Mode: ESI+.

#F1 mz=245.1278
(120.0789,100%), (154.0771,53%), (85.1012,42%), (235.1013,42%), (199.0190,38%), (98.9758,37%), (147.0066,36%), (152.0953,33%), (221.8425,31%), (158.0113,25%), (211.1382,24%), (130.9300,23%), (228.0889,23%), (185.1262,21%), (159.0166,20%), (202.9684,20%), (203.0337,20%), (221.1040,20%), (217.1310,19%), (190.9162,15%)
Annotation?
Precursor loses CO to 217.1310, H2S to 211.1382. By mass alone: 85.1012 C6H13+. Tentative formulas, best first: C14H17N2O2+ (score 0.39, explains 44%). Elutes at 762 s.

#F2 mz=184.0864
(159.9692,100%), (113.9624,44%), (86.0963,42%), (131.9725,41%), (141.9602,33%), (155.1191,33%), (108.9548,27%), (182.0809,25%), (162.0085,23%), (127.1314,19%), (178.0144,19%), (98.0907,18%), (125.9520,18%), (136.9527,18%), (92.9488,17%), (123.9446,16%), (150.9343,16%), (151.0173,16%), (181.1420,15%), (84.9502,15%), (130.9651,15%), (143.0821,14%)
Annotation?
Reads as inorganic or metal-containing ion. This scan alone may not settle the call. Estimated probability 0.78. Elutes at 766 s.

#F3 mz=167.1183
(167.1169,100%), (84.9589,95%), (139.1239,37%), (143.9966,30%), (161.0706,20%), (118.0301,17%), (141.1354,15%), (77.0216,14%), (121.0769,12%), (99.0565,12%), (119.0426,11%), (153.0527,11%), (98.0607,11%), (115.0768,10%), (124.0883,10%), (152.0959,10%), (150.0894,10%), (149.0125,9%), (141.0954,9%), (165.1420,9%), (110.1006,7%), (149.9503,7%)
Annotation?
Precursor loses CO to 139.1239, C2H6O to 121.0769, C5H8 to 99.0565. Tentative composition C9H15N2O+. This scan alone may not settle the call. Some main peaks are unassigned, so the spectrum may be mixed. Elutes at 767 s.

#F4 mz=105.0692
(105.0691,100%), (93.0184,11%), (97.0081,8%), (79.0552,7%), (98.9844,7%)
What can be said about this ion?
The ion is C8H9+. This scan alone may not settle the call. Elutes at 761 s.

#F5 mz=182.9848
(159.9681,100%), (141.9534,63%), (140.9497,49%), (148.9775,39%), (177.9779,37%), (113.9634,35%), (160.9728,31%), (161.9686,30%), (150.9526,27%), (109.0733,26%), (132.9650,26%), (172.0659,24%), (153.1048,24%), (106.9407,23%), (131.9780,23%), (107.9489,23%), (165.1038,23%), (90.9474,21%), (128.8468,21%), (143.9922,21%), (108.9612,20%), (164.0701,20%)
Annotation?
Reads as inorganic or metal-containing ion. This scan alone may not settle the call. Estimated probability 0.78. Elutes at 745 s.

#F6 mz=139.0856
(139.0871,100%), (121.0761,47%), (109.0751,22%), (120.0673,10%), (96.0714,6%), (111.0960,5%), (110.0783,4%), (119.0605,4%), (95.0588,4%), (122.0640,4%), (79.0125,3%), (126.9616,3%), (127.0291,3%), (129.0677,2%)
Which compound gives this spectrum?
Precursor loses CH2O to 109.0751. Tentative composition C7H11N2O+. Estimated probability 0.73. Elutes at 776 s.

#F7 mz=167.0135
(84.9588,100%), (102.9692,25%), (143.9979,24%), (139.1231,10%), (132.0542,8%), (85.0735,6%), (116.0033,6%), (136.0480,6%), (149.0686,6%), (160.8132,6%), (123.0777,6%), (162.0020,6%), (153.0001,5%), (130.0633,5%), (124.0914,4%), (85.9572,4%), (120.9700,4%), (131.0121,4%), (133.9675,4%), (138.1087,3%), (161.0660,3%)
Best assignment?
Reads as inorganic or metal-containing ion. Estimated probability 0.80. Elutes at 747 s.

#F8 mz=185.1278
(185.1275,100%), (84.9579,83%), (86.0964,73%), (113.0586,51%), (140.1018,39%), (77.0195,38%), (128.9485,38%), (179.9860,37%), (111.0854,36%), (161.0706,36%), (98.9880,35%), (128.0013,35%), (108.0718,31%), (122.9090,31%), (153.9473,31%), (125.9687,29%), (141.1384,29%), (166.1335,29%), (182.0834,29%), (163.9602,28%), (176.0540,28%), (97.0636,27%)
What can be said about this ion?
Precursor loses CO2 to 141.1384. By mass alone: 141.1384 C8H17N2+, 86.0964 C5H12N+. Possible markers: 86.0964 (leucine or isoleucine immonium). Elutes at 752 s.

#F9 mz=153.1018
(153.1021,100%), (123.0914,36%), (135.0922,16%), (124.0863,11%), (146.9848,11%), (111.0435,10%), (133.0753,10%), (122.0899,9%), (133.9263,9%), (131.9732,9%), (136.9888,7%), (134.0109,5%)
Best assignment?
Precursor loses CH2O to 123.0914. Assigned ions: 135.0922 C8H11N2+, 123.0914 C7H11N2+. Ion C8H13N2O+, likely [M+H]+ of C8H12N2O; structure open. Elutes at 756 s.

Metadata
Instrument: maXis 4G
This injection: run type: blank
Project: AMG Bloom Attack
